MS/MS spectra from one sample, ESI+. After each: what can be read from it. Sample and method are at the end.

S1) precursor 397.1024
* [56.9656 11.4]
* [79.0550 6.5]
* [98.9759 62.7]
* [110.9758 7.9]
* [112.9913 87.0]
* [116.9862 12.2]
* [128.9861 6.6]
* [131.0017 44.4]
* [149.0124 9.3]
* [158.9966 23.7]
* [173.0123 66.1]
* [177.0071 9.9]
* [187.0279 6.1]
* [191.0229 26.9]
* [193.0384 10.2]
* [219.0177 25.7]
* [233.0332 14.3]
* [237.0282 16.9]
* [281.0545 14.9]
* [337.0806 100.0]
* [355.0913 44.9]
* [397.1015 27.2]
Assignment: Reads as calcium adduct ion (CaC13H25O11+). Confidence 0.87. Energy setting: 27.5.

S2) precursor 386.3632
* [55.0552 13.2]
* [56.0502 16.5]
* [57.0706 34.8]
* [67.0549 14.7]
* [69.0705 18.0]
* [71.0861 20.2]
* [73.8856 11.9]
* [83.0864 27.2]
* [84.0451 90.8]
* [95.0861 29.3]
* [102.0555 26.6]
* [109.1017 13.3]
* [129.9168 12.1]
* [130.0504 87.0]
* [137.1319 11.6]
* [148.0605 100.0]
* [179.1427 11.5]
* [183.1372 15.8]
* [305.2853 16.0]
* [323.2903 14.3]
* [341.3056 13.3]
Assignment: Ion formula probably C23H48NO3+. Confidence 0.61. Energy setting: 27.5.
Peak assignments: m/z 55.0552 C4H7+; m/z 57.0706 C4H9+; m/z 67.0549 C5H7+; m/z 69.0705 C5H9+; m/z 71.0861 C5H11+; m/z 83.0864 C6H11+; m/z 95.0861 C7H11+; m/z 109.1017 C8H13+; m/z 137.1319 C10H17+; m/z 179.1427 C12H19O+; m/z 305.2853 C21H37O+; m/z 341.3056 C21H41O3+

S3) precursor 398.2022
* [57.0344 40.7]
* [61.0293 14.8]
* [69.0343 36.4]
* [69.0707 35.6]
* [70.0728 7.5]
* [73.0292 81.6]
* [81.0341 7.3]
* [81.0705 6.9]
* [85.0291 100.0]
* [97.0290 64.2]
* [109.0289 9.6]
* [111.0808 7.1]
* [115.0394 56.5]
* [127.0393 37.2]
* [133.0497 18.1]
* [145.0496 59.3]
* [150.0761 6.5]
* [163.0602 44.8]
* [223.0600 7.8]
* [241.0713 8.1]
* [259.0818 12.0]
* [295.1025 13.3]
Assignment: Tentatively C=C(C)CCOC1OC(COC2OCC(O)C(O)C2O)C(O)C(O)C1O or a related isomer (C16H28O10, [M+NH4]+). Confidence 0.52. Energy setting: 27.5.
Peak assignments: m/z 57.0344 C3H5O+; m/z 61.0293 C2H5O2+; m/z 69.0343 C4H5O+; m/z 69.0707 C5H9+; m/z 73.0292 C3H5O2+; m/z 81.0341 C5H5O+; m/z 81.0705 C6H9+; m/z 85.0291 C4H5O2+; m/z 97.0290 C5H5O2+; m/z 109.0289 C6H5O2+; m/z 111.0808 C7H11O+; m/z 115.0394 C5H7O3+; m/z 127.0393 C6H7O3+; m/z 133.0497 C5H9O4+; m/z 145.0496 C6H9O4+; m/z 150.0761 C5H12NO4+; m/z 163.0602 C6H11O5+; m/z 295.1025 C11H19O9+

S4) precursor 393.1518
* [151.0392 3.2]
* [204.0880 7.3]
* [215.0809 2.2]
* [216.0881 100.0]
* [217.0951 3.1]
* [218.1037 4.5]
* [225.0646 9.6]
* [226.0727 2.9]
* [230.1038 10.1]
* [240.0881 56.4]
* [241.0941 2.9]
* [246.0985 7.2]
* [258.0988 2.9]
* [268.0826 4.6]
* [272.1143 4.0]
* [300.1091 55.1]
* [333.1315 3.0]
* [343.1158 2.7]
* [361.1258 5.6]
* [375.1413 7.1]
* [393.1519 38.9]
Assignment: Tentatively COC(=O)NC(C(=O)OC)C(O)Cc1c(C)nc2n(C)c3nc[nH]c3c(=O)n12 (C16H20N6O6, [M+H]+). Confidence 0.66. Energy setting: 27.5.
Possible structures for C16H20N6O6 [M+H]+ (probability): COC(=O)NC(C(=O)OC)C(O)Cc1c(C)nc2n(C)c3nc[nH]c3c(=O)n12 66%; COC(=O)NC(CC(O)c1c(C)nc2n(C)c3nc[nH]c3c(=O)n12)C(=O)OC (in silico) 3%; none of these 31%
Peak assignments: m/z 300.1091 C14H14N5O3+; m/z 361.1258 C15H17N6O5+; m/z 375.1413 C16H19N6O5+; m/z 393.1519 precursor

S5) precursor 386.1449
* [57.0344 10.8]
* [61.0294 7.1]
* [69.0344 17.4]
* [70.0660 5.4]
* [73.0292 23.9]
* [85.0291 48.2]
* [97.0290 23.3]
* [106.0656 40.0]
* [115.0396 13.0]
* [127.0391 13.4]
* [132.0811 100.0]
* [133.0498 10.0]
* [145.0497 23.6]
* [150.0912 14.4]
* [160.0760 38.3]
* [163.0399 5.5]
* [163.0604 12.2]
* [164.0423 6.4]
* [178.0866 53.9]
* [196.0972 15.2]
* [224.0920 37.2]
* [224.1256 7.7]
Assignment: Ion formula probably C17H24NO9+. Confidence 0.63. Energy setting: 27.5.
Peak assignments: m/z 57.0344 C3H5O+; m/z 61.0294 C2H5O2+; m/z 69.0344 C4H5O+; m/z 70.0660 C4H8N+; m/z 73.0292 C3H5O2+; m/z 85.0291 C4H5O2+; m/z 97.0290 C5H5O2+; m/z 106.0656 C7H8N+; m/z 115.0396 C5H7O3+; m/z 127.0391 C6H7O3+; m/z 132.0811 C9H10N+; m/z 133.0498 C5H9O4+; m/z 145.0497 C6H9O4+; m/z 150.0912 C9H12NO+; m/z 160.0760 C10H10NO+; m/z 163.0399 C9H7O3+; m/z 163.0604 C6H11O5+; m/z 178.0866 C10H12NO2+; m/z 196.0972 C10H14NO3+; m/z 224.0920 C11H14NO4+

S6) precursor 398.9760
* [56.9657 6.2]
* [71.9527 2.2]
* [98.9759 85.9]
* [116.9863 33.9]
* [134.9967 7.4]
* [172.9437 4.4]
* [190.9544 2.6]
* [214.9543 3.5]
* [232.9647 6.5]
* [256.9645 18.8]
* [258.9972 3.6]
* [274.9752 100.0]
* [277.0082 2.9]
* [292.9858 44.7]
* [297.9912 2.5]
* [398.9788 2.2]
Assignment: Likely inorganic or metal-containing ion. Confidence 0.80. Energy setting: 27.5.

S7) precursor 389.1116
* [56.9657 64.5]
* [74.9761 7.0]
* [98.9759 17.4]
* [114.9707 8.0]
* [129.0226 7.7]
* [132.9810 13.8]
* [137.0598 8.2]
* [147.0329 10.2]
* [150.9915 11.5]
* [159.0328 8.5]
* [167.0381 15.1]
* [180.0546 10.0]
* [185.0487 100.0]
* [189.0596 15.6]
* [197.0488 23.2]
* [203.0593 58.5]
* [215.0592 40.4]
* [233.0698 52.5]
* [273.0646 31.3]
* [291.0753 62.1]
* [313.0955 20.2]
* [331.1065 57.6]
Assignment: No confident match or formula. Energy setting: 27.5.

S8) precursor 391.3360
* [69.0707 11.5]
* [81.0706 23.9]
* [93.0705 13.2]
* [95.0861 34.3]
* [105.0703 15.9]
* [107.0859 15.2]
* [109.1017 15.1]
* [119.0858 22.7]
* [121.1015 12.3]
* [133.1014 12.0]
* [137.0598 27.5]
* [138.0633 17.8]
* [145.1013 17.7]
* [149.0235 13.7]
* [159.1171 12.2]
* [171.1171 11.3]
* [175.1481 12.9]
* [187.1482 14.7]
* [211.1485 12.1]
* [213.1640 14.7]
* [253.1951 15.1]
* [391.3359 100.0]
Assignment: Ion formula probably C29H43+. Confidence 0.68. Energy setting: 27.5.
Peak assignments: m/z 69.0707 C5H9+; m/z 81.0706 C6H9+; m/z 93.0705 C7H9+; m/z 95.0861 C7H11+; m/z 105.0703 C8H9+; m/z 107.0859 C8H11+; m/z 109.1017 C8H13+; m/z 119.0858 C9H11+; m/z 121.1015 C9H13+; m/z 133.1014 C10H13+; m/z 145.1013 C11H13+; m/z 159.1171 C12H15+; m/z 171.1171 C13H15+; m/z 175.1481 C13H19+; m/z 187.1482 C14H19+; m/z 211.1485 C16H19+; m/z 213.1640 C16H21+; m/z 253.1951 C19H25+; m/z 391.3359 precursor

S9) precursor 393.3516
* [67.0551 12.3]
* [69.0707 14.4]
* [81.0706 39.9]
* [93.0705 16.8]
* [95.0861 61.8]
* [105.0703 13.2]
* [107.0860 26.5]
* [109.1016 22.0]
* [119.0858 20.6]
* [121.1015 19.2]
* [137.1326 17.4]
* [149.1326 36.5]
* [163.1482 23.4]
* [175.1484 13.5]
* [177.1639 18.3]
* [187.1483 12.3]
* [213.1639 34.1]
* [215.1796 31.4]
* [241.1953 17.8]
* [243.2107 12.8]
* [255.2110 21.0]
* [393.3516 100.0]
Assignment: Ion formula probably C29H45+. Confidence 0.86. Energy setting: 27.5.
Peak assignments: m/z 67.0551 C5H7+; m/z 69.0707 C5H9+; m/z 81.0706 C6H9+; m/z 93.0705 C7H9+; m/z 95.0861 C7H11+; m/z 105.0703 C8H9+; m/z 107.0860 C8H11+; m/z 109.1016 C8H13+; m/z 119.0858 C9H11+; m/z 121.1015 C9H13+; m/z 137.1326 C10H17+; m/z 149.1326 C11H17+; m/z 163.1482 C12H19+; m/z 175.1484 C13H19+; m/z 177.1639 C13H21+; m/z 187.1483 C14H19+; m/z 213.1639 C16H21+; m/z 215.1796 C16H23+; m/z 241.1953 C18H25+; m/z 243.2107 C18H27+; m/z 255.2110 C19H27+; m/z 393.3516 precursor

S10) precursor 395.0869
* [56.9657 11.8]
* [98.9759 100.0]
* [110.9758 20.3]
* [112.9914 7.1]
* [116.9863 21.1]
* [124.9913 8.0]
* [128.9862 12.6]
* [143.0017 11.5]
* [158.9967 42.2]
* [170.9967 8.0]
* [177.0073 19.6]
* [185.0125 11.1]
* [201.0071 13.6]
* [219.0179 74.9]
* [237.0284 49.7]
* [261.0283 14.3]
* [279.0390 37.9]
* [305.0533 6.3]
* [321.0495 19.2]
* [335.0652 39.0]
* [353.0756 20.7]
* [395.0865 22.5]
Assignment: Reads as calcium adduct ion (CaC13H23O11+). Confidence 0.87. Energy setting: 27.5.

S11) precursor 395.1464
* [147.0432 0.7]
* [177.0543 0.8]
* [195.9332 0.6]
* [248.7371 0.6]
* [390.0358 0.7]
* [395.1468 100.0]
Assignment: Ion formula probably C21H24NaO6+. Energy setting: 27.5.

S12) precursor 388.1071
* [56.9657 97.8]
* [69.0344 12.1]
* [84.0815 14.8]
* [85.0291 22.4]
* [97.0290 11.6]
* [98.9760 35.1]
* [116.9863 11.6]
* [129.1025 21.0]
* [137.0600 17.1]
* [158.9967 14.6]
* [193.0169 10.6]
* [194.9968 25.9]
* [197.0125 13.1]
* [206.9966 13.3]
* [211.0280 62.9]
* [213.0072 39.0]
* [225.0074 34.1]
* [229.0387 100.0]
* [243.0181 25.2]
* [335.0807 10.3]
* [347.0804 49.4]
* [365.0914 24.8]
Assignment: Low-mass fragments fit 129.1025 C6H13N2O+, 97.0290 C5H5O2+, 85.0291 C4H5O2+, 84.0815 C5H10N+. Energy setting: 27.5.

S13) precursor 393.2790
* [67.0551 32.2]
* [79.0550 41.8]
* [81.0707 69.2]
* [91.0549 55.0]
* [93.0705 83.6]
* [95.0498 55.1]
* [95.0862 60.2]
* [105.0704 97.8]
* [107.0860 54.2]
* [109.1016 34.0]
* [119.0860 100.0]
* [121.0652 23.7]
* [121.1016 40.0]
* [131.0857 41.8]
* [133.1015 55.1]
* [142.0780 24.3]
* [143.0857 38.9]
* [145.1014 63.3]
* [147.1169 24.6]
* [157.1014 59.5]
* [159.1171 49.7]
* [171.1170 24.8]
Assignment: Ion C27H37O2+, likely [M+H]+ of C27H36O2; structure open. Likely class: Prenol lipids. Confidence 0.75. Energy setting: 27.5.
Possible structures for C27H36O2 [M+H]+ (probability): 3-hydroxy-10'-apo-alpha-carotenal, CC(C=CC=O)=CC=CC=C(C)C=CC=C(C)C=CC1C(C)=CC(O)CC1(C)C 37%; none of these 63%
Peak assignments: m/z 67.0551 C5H7+; m/z 79.0550 C6H7+; m/z 81.0707 C6H9+; m/z 91.0549 C7H7+; m/z 93.0705 C7H9+; m/z 95.0498 C6H7O+; m/z 95.0862 C7H11+; m/z 105.0704 C8H9+; m/z 107.0860 C8H11+; m/z 109.1016 C8H13+; m/z 119.0860 C9H11+; m/z 121.0652 C8H9O+; m/z 121.1016 C9H13+; m/z 131.0857 C10H11+; m/z 133.1015 C10H13+; m/z 142.0780 C11H10+•; m/z 143.0857 C11H11+; m/z 145.1014 C11H13+; m/z 147.1169 C11H15+; m/z 157.1014 C12H13+; m/z 159.1171 C12H15+; m/z 171.1170 C13H15+

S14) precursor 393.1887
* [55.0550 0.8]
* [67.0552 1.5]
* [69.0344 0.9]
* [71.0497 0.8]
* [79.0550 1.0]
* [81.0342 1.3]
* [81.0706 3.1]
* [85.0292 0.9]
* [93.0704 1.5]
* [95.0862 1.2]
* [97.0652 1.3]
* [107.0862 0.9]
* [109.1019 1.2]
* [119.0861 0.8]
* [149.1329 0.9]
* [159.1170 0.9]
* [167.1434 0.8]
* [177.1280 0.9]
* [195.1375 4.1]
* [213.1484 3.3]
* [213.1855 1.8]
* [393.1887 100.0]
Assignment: Low-mass fragments fit 167.1434 C11H19O+, 159.1170 C12H15+, 149.1329 C11H17+, 119.0861 C9H11+, 109.1019 C8H13+, 107.0862 C8H11+, 97.0652 C6H9O+, 95.0862 C7H11+, 93.0704 C7H9+, 71.0497 C4H7O+. Energy setting: 27.5.

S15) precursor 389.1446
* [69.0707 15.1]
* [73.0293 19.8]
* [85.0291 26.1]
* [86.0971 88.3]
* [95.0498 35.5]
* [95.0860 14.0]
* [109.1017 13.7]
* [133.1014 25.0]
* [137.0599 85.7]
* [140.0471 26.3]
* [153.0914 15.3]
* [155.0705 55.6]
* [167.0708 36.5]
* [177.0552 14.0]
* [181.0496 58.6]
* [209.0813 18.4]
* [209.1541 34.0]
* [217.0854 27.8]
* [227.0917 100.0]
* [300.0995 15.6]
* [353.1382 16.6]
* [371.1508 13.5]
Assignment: Losses from the precursor: C6H10O5 to 227.0917, C6H12O6 to 209.0813. Low-mass fragments fit 167.0708 C9H11O3+, 155.0705 C8H11O3+, 153.0914 C9H13O2+, 133.1014 C10H13+, 109.1017 C8H13+, 95.0860 C7H11+, 95.0498 C6H7O+, 86.0971 C5H12N+, 85.0291 C4H5O2+. Possible markers: 86.0971 (leucine or isoleucine immonium). Energy setting: 27.5.

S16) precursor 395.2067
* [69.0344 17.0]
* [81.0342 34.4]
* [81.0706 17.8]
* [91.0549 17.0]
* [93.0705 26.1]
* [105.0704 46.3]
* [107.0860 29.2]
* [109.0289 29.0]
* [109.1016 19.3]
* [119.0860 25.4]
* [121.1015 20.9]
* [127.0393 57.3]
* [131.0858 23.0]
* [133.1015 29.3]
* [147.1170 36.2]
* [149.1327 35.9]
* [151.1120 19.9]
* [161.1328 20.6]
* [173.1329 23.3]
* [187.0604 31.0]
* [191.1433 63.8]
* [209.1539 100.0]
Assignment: Ion formula probably C21H31O7+. Confidence 0.82. Energy setting: 27.5.
Peak assignments: m/z 69.0344 C4H5O+; m/z 81.0342 C5H5O+; m/z 81.0706 C6H9+; m/z 91.0549 C7H7+; m/z 93.0705 C7H9+; m/z 105.0704 C8H9+; m/z 107.0860 C8H11+; m/z 109.0289 C6H5O2+; m/z 109.1016 C8H13+; m/z 119.0860 C9H11+; m/z 121.1015 C9H13+; m/z 127.0393 C6H7O3+; m/z 131.0858 C10H11+; m/z 133.1015 C10H13+; m/z 147.1170 C11H15+; m/z 149.1327 C11H17+; m/z 151.1120 C10H15O+; m/z 161.1328 C12H17+; m/z 173.1329 C13H17+; m/z 187.0604 C8H11O5+; m/z 191.1433 C13H19O+; m/z 209.1539 C13H21O2+

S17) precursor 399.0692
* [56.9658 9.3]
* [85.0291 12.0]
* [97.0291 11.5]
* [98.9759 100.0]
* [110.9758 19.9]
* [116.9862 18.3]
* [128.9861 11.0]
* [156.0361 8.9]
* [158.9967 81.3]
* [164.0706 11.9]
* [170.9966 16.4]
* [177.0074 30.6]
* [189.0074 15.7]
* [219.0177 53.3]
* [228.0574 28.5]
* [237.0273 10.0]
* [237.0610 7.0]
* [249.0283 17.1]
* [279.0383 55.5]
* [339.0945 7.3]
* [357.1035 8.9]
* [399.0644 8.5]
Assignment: Low-mass fragments fit 97.0291 C5H5O2+, 85.0291 C4H5O2+. Energy setting: 27.5.

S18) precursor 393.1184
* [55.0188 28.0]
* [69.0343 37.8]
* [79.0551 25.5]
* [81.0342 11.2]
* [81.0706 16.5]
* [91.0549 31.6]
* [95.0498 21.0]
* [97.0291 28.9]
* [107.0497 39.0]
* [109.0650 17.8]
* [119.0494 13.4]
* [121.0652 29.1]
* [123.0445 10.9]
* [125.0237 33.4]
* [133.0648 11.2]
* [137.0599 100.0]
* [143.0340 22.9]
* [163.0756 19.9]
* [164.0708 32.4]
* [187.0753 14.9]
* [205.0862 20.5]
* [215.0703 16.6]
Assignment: Ion formula probably C19H21O9+. Confidence 0.72. Energy setting: 27.5.
Peak assignments: m/z 55.0188 C3H3O+; m/z 69.0343 C4H5O+; m/z 79.0551 C6H7+; m/z 81.0342 C5H5O+; m/z 81.0706 C6H9+; m/z 91.0549 C7H7+; m/z 95.0498 C6H7O+; m/z 97.0291 C5H5O2+; m/z 107.0497 C7H7O+; m/z 109.0650 C7H9O+; m/z 119.0494 C8H7O+; m/z 121.0652 C8H9O+; m/z 123.0445 C7H7O2+; m/z 125.0237 C6H5O3+; m/z 133.0648 C9H9O+; m/z 137.0599 C8H9O2+; m/z 143.0340 C6H7O4+; m/z 163.0756 C10H11O2+; m/z 187.0753 C12H11O2+; m/z 205.0862 C12H13O3+; m/z 215.0703 C13H11O3+

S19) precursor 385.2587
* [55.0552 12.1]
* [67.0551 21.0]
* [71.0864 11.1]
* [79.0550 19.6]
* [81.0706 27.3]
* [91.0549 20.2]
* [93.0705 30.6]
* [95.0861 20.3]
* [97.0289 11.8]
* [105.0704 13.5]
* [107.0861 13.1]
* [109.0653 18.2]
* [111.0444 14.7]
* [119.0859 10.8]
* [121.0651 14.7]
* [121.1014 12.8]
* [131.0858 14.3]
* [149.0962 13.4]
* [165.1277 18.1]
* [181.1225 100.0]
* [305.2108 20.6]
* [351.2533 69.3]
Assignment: Ion C21H37O6+, likely [M+H]+ of C21H36O6; structure open. Confidence 0.80. Energy setting: 27.5.
Peak assignments: m/z 55.0552 C4H7+; m/z 67.0551 C5H7+; m/z 71.0864 C5H11+; m/z 79.0550 C6H7+; m/z 81.0706 C6H9+; m/z 91.0549 C7H7+; m/z 93.0705 C7H9+; m/z 95.0861 C7H11+; m/z 97.0289 C5H5O2+; m/z 105.0704 C8H9+; m/z 107.0861 C8H11+; m/z 109.0653 C7H9O+; m/z 111.0444 C6H7O2+; m/z 119.0859 C9H11+; m/z 121.0651 C8H9O+; m/z 121.1014 C9H13+; m/z 131.0858 C10H11+; m/z 149.0962 C10H13O+; m/z 165.1277 C11H17O+; m/z 181.1225 C11H17O2+

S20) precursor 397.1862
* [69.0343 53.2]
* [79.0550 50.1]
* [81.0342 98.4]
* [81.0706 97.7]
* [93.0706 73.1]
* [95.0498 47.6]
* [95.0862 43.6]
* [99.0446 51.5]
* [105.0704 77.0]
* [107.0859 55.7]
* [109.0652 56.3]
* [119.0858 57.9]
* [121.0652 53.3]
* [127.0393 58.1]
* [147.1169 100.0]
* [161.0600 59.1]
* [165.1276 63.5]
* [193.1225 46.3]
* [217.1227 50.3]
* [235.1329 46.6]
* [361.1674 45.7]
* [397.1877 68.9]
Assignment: Ion C20H29O8+, likely [M+H]+ of C20H28O8; structure open. Confidence 0.84. Energy setting: 27.5.
Possible structures for C20H28O8 [M+H]+ (probability): Lobetyolin, CC=CC#CC#CC(O)C(C=CCCCO)OC1OC(CO)C(O)C(O)C1O 44%; 14,15beta-dihydroxyklaineanone, CC1=CC(=O)C(O)C2(C)C1CC1OC(=O)C(O)C3(O)C(C)C(O)C(O)C2C13C 30%; C=C(C)C1CC(=O)CC2OC(C)(CC2=O)CC(O)C2OC2(C(=O)OC)C(O)C1 3%; none of these 23%
Peak assignments: m/z 69.0343 C4H5O+; m/z 79.0550 C6H7+; m/z 81.0342 C5H5O+; m/z 81.0706 C6H9+; m/z 93.0706 C7H9+; m/z 95.0498 C6H7O+; m/z 95.0862 C7H11+; m/z 99.0446 C5H7O2+; m/z 105.0704 C8H9+; m/z 107.0859 C8H11+; m/z 109.0652 C7H9O+; m/z 119.0858 C9H11+; m/z 121.0652 C8H9O+; m/z 127.0393 C6H7O3+; m/z 147.1169 C11H15+; m/z 161.0600 C10H9O2+; m/z 165.1276 C11H17O+; m/z 193.1225 C12H17O2+; m/z 217.1227 C14H17O2+; m/z 235.1329 C14H19O3+; m/z 397.1877 precursor

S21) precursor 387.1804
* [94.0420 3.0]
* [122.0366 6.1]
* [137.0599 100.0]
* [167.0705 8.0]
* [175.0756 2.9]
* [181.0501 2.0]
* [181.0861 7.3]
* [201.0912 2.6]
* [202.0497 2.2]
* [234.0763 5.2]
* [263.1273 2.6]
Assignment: Ion C22H27O6+, likely [M+H]+ of C22H26O6; structure open. Confidence 0.82. Energy setting: 27.5.
Peak assignments: m/z 137.0599 C8H9O2+; m/z 167.0705 C9H11O3+; m/z 181.0861 C10H13O3+

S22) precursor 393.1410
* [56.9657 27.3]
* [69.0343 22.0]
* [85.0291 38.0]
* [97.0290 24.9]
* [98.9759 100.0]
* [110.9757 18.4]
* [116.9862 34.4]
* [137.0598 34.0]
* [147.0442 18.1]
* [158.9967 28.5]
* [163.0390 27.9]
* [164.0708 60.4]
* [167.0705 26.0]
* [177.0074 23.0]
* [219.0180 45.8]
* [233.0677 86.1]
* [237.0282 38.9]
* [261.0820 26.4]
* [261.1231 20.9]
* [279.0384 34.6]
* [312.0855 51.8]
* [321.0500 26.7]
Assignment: Losses from the precursor: C12H20O10 to 69.0343. Low-mass fragments fit 97.0290 C5H5O2+, 85.0291 C4H5O2+. Energy setting: 27.5.

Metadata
Source given for the study: Forsythia viridissima
MS platform: Q Exactive
Dataset: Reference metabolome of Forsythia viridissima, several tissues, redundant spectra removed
